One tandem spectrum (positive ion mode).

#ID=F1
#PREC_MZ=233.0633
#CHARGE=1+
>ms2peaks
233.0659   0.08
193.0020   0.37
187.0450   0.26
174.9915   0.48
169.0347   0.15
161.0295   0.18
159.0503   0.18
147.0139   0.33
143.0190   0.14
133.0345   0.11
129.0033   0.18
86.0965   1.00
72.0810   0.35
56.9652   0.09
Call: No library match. No confident formula. Eluted at 20 s.

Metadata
Organism: Homo sapiens
MS platform: Q Exactive
Study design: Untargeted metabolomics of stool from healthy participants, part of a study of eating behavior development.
Sample metadata: extract: ethanol-water (9:1); clinical group: healthy; material: stool; method: C18 RP-UHPLC, Q Exactive, positive mode
Project: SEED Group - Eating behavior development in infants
Keywords: Metabolomics
